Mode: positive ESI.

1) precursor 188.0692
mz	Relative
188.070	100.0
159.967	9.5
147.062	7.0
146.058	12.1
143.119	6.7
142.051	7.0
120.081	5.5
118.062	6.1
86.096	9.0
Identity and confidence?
Ion formula C11H10NO2+; adduct and structure open. This scan alone may not settle the call. Retention 0.8 min.

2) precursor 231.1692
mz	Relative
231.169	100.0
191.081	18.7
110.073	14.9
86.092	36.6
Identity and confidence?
Ion formula C11H23N2O3+; adduct and structure open. This scan alone may not settle the call. Retention 0.8 min.

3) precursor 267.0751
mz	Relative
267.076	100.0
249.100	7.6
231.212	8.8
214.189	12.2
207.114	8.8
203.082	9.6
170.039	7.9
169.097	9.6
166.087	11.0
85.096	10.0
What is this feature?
Ion formula C10H16N2NaO3S+; adduct and structure open. Another ion of the same compound would help confirm this. Retention 0.8 min.

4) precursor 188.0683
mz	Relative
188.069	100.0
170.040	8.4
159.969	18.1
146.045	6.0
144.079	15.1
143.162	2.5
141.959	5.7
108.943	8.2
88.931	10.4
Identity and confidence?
Ion formula C11H10NO2+; adduct and structure open. This scan alone may not settle the call. Retention 0.8 min.

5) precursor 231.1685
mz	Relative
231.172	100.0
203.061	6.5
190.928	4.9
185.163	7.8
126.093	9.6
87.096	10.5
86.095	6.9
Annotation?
Best ion formula, uncertain: C11H23N2O3+. Retention 0.8 min.

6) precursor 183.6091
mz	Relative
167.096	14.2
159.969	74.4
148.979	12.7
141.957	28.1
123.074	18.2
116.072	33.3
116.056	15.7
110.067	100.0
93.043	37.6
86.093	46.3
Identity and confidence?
Likely inorganic or metal-containing ion. This scan alone may not settle the call. Estimated probability 0.74. Retention 0.8 min.

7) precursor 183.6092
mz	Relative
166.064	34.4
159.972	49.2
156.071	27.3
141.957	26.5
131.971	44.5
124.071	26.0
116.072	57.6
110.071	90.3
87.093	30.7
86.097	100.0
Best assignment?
Likely inorganic or metal-containing ion. This scan alone may not settle the call. Estimated probability 0.77. Retention 0.9 min.

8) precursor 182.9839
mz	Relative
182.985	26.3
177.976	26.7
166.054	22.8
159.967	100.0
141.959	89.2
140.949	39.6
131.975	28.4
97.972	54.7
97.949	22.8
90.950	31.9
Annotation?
Likely inorganic or metal-containing ion. This scan alone may not settle the call. Estimated probability 0.78. Retention 0.9 min.

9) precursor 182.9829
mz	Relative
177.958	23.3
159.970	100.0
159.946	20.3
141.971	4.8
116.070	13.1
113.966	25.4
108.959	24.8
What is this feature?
Likely inorganic or metal-containing ion. This scan alone may not settle the call. Estimated probability 0.78. Retention 0.9 min.

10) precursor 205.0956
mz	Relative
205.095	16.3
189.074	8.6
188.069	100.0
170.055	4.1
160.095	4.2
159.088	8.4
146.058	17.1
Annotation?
[M+H]+ of C11H12N2O2; best candidate, uncertain: Tryptophan, NC(Cc1c[nH]c2ccccc12)C(=O)O. This scan alone may not settle the call. Estimated probability 0.69. Retention 1.0 min.
Chance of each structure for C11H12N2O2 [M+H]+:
Tryptophan, NC(Cc1c[nH]c2ccccc12)C(=O)O (0.69)
not listed (0.31)
Fragment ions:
146.058 C9H8NO+ loss of C2H5NO
188.069 C11H10NO2+ loss of NH3
205.095 C11H13N2O2+ precursor

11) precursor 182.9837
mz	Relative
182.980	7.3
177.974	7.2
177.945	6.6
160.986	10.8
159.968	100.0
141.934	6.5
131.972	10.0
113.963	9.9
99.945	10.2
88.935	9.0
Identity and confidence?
Likely inorganic or metal-containing ion. Estimated probability 0.80. Retention 1.0 min.

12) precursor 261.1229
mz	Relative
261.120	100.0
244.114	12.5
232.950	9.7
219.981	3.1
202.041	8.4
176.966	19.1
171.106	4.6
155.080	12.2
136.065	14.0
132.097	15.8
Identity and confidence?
Best ion formula, uncertain: C14H17N2O3+. This scan alone may not settle the call. Retention 1.1 min.

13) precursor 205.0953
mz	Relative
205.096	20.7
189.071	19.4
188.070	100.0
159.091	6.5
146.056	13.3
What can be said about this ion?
Likely Tryptophan, NC(Cc1c[nH]c2ccccc12)C(=O)O (C11H12N2O2, [M+H]+). Class: Indoles and derivatives. Estimated probability 0.83. Retention 1.1 min.
Chance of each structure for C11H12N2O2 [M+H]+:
Tryptophan, NC(Cc1c[nH]c2ccccc12)C(=O)O (0.83)
not listed (0.17)
Fragment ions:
159.091 C10H11N2+ tryptophan immonium
188.070 C11H10NO2+ loss of NH3
205.096 C11H13N2O2+ precursor

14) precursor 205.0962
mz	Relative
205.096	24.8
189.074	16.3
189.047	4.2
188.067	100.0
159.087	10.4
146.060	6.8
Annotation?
Ion formula C11H13N2O2+; adduct and structure open. This scan alone may not settle the call. Retention 1.1 min.

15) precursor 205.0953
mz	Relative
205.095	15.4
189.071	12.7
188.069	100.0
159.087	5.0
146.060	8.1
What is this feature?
Likely Tryptophan, NC(Cc1c[nH]c2ccccc12)C(=O)O (C11H12N2O2, [M+H]+). Class: Indoles and derivatives. This scan alone may not settle the call. Estimated probability 0.79. Retention 1.1 min.
Chance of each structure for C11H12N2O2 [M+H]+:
Tryptophan, NC(Cc1c[nH]c2ccccc12)C(=O)O (0.79)
not listed (0.21)
Fragment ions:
146.060 C9H8NO+ loss of C2H5NO
188.069 C11H10NO2+ loss of NH3
205.095 C11H13N2O2+ precursor

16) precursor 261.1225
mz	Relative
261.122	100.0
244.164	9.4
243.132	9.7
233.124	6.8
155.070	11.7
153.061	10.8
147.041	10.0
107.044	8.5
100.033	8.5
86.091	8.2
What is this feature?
Best ion formula, uncertain: C14H17N2O3+. This scan alone may not settle the call. Retention 1.2 min.

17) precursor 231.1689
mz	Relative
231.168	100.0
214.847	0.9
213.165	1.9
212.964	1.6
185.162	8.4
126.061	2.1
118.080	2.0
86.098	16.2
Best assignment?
Likely ValylIsoleucine, CCC(C)C(NC(=O)C(N)C(C)C)C(=O)O or a close isomer (C11H22N2O3, [M+H]+). Class: Carboxylic acids and derivatives. This scan alone may not settle the call. Estimated probability 0.72. Retention 1.2 min.
Fragment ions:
86.098 C5H12N+ loss of C6H11NO3
231.168 C11H23N2O3+ precursor

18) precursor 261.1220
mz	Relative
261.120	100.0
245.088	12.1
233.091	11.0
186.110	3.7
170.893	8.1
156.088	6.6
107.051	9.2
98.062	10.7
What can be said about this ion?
Ion formula C14H17N2O3+; adduct and structure open. This scan alone may not settle the call. Retention 1.2 min.

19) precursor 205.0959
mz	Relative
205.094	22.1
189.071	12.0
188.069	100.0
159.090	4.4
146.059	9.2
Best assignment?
Likely Tryptophan, NC(Cc1c[nH]c2ccccc12)C(=O)O (C11H12N2O2, [M+H]+). Class: Indoles and derivatives. Estimated probability 0.78. Retention 1.2 min.
Chance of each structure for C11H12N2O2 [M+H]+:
Tryptophan, NC(Cc1c[nH]c2ccccc12)C(=O)O (0.78)
not listed (0.22)
Fragment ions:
146.059 C9H8NO+ loss of C2H5NO
159.090 C10H11N2+ tryptophan immonium
188.069 C11H10NO2+ loss of NH3
205.094 C11H13N2O2+ precursor

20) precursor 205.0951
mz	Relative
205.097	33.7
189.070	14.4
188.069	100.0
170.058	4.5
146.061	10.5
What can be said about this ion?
Likely Tryptophan, NC(Cc1c[nH]c2ccccc12)C(=O)O (C11H12N2O2, [M+H]+). Class: Indoles and derivatives. Estimated probability 0.83. Retention 1.2 min.
Chance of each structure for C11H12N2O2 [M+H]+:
Tryptophan, NC(Cc1c[nH]c2ccccc12)C(=O)O (0.83)
not listed (0.17)
Fragment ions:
146.061 C9H8NO+ loss of C2H5NO
170.058 C11H8NO+ loss of H2O + NH3
188.069 C11H10NO2+ loss of NH3
205.097 C11H13N2O2+ precursor

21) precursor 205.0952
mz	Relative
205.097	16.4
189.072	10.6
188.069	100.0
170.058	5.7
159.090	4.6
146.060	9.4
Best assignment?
Likely Tryptophan, NC(Cc1c[nH]c2ccccc12)C(=O)O (C11H12N2O2, [M+H]+). Class: Indoles and derivatives. Estimated probability 0.78. Retention 1.2 min.
Chance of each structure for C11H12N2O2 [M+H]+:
Tryptophan, NC(Cc1c[nH]c2ccccc12)C(=O)O (0.78)
not listed (0.22)
Fragment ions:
146.060 C9H8NO+ loss of C2H5NO
159.090 C10H11N2+ tryptophan immonium
170.058 C11H8NO+ loss of H2O + NH3
188.069 C11H10NO2+ loss of NH3
205.097 C11H13N2O2+ precursor

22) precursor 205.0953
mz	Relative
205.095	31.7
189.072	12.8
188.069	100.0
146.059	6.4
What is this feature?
Likely Tryptophan, NC(Cc1c[nH]c2ccccc12)C(=O)O (C11H12N2O2, [M+H]+). Class: Indoles and derivatives. Estimated probability 0.78. Retention 1.3 min.
Chance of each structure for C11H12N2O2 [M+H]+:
Tryptophan, NC(Cc1c[nH]c2ccccc12)C(=O)O (0.78)
not listed (0.22)
Fragment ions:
146.059 C9H8NO+ loss of C2H5NO
188.069 C11H10NO2+ loss of NH3
205.095 C11H13N2O2+ precursor

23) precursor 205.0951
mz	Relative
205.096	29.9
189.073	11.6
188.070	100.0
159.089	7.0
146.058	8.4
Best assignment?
Likely Tryptophan, NC(Cc1c[nH]c2ccccc12)C(=O)O (C11H12N2O2, [M+H]+). Class: Indoles and derivatives. Estimated probability 0.82. Retention 1.3 min.
Chance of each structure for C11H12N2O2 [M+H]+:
Tryptophan, NC(Cc1c[nH]c2ccccc12)C(=O)O (0.82)
not listed (0.18)
Fragment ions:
146.058 C9H8NO+ loss of C2H5NO
159.089 C10H11N2+ tryptophan immonium
188.070 C11H10NO2+ loss of NH3
205.096 C11H13N2O2+ precursor

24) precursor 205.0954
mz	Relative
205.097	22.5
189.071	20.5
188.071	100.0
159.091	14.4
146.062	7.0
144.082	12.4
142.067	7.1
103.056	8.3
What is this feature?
Likely Tryptophan, NC(Cc1c[nH]c2ccccc12)C(=O)O (C11H12N2O2, [M+H]+). Class: Indoles and derivatives. Estimated probability 0.77. Retention 1.5 min.
Chance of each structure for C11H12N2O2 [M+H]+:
Tryptophan, NC(Cc1c[nH]c2ccccc12)C(=O)O (0.77)
not listed (0.23)
Fragment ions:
103.056 C8H7+ loss of C3H6N2O2
159.091 C10H11N2+ tryptophan immonium
188.071 C11H10NO2+ loss of NH3
205.097 C11H13N2O2+ precursor

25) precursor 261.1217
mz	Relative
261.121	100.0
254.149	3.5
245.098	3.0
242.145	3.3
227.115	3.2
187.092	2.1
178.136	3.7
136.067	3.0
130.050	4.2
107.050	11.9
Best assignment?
Ion formula C14H17N2O3+; adduct and structure open. This scan alone may not settle the call. Retention 1.5 min.

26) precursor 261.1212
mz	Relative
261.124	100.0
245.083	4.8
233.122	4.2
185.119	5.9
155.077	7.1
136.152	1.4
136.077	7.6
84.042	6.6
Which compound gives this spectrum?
Tentatively cyclo(tyrosyl-prolyl), O=C1NC(Cc2ccc(O)cc2)C(=O)N2CCCC12 or a related isomer (C14H16N2O3, [M+H]+). This scan alone may not settle the call. Estimated probability 0.57. Retention 1.5 min.
Chance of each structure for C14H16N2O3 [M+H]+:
cyclo(tyrosyl-prolyl), O=C1NC(Cc2ccc(O)cc2)C(=O)N2CCCC12 (0.57)
not listed (0.43)
Fragment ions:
84.042 C4H6NO+ loss of C10H11NO2
136.077 C8H10NO+ loss of C6H7NO2
261.124 C14H17N2O3+ precursor

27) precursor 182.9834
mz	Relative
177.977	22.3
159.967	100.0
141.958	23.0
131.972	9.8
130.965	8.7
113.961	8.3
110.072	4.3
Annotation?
Likely inorganic or metal-containing ion. Estimated probability 0.80. Retention 1.5 min.

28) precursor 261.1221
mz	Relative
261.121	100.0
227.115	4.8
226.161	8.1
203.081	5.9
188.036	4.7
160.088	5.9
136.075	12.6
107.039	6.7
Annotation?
Ion formula C14H17N2O3+; adduct and structure open. This scan alone may not settle the call. Estimated probability 0.90. Retention 1.6 min.
Chance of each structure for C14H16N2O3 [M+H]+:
cyclo(tyrosyl-prolyl), O=C1NC(Cc2ccc(O)cc2)C(=O)N2CCCC12 (0.13)
not listed (0.87)
Fragment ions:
136.075 C8H10NO+ loss of C6H7NO2
203.081 C11H11N2O2+ loss of C3H6O
261.121 C14H17N2O3+ precursor

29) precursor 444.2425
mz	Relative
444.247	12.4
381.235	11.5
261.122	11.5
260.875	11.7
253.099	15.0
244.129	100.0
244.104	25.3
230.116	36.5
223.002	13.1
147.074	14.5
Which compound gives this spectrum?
Ion C19H34N5O7+, likely [M+H]+ of C19H33N5O7; structure open. This scan alone may not settle the call. Estimated probability 0.81. Retention 1.6 min.
Chance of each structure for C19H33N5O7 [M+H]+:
CCC(C)C(NC(=O)C(N)CO)C(=O)N1CCCC1C(=O)NC(CCC(N)=O)C(=O)O (in silico) (0.07)
CC(C)CC(NC(=O)C(N)CO)C(=O)N1CCCC1C(=O)NC(CCC(N)=O)C(=O)O (in silico) (0.05)
not listed (0.88)
Fragment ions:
230.116 C14H16NO2+
244.104 C8H14N5O4+
244.129 C10H18N3O4+
444.247 C19H34N5O7+ precursor

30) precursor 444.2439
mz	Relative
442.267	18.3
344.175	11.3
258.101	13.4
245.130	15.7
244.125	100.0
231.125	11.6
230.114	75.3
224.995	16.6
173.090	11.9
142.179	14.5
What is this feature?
Ion C19H34N5O7+, likely [M+H]+ of C19H33N5O7; structure open. This scan alone may not settle the call. Estimated probability 0.89. Retention 1.7 min.
Chance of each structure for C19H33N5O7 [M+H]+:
CCC(C)C(NC(=O)C(N)CO)C(=O)N1CCCC1C(=O)NC(CCC(N)=O)C(=O)O (in silico) (0.07)
CC(C)CC(NC(=O)C(N)CO)C(=O)N1CCCC1C(=O)NC(CCC(N)=O)C(=O)O (in silico) (0.05)
not listed (0.88)
Fragment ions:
230.114 C9H16N3O4+
258.101 C5H16N5O7+ loss of C14H18

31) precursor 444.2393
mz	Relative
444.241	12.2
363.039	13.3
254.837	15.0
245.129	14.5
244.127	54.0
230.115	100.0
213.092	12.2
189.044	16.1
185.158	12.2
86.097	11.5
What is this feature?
Best ion formula, uncertain: C19H34N5O7+. This scan alone may not settle the call. Estimated probability 0.73. Retention 1.7 min.
Chance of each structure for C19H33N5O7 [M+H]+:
CCC(C)C(NC(=O)C(N)CO)C(=O)N1CCCC1C(=O)NC(CCC(N)=O)C(=O)O (in silico) (0.06)
CC(C)CC(NC(=O)C(N)CO)C(=O)N1CCCC1C(=O)NC(CCC(N)=O)C(=O)O (in silico) (0.04)
not listed (0.90)
Fragment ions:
86.097 C5H12N+
213.092 C14H13O2+
444.241 C19H34N5O7+ precursor

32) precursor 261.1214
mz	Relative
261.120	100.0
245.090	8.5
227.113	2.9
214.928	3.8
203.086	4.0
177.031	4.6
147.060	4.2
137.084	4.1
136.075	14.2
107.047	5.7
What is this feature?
Tentatively cyclo(tyrosyl-prolyl), O=C1NC(Cc2ccc(O)cc2)C(=O)N2CCCC12 or a related isomer (C14H16N2O3, [M+H]+). Class: Carboxylic acids and derivatives. This scan alone may not settle the call. Estimated probability 0.56. Retention 1.7 min.
Chance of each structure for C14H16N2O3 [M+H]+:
cyclo(tyrosyl-prolyl), O=C1NC(Cc2ccc(O)cc2)C(=O)N2CCCC12 (0.56)
not listed (0.44)
Fragment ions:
107.047 C7H7O+ loss of C7H10N2O2
136.075 C8H10NO+ loss of C6H7NO2
245.090 C13H13N2O3+ loss of CH4
261.120 C14H17N2O3+ precursor

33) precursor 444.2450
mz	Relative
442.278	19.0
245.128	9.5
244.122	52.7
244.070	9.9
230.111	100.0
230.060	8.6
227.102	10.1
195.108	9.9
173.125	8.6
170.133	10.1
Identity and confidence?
Ion C19H34N5O7+, likely [M+H]+ of C19H33N5O7; structure open. This scan alone may not settle the call. Estimated probability 0.90. Retention 1.7 min.
Chance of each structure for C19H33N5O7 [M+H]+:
CCC(C)C(NC(=O)C(N)CO)C(=O)N1CCCC1C(=O)NC(CCC(N)=O)C(=O)O (in silico) (0.08)
CC(C)CC(NC(=O)C(N)CO)C(=O)N1CCCC1C(=O)NC(CCC(N)=O)C(=O)O (in silico) (0.05)
not listed (0.87)
Fragment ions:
195.108 C5H15N4O4+
227.102 C10H15N2O4+
244.070 C12H10N3O3+
244.122 C5H18N5O6+

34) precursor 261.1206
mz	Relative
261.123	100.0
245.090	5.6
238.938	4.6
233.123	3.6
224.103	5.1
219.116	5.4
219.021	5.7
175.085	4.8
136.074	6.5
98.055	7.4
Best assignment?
Best ion formula, uncertain: C14H17N2O3+. This scan alone may not settle the call. Retention 1.7 min.

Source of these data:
Source: Staphylococcus aureus
Acquired on: maXis
Preparation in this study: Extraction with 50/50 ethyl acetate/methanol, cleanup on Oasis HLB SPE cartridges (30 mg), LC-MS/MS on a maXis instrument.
Sample: extract: ethyl acetate/methanol 50/50, SPE Oasis HLB; clinical group: atopic dermatitis; material: bacterial isolate extract
Study: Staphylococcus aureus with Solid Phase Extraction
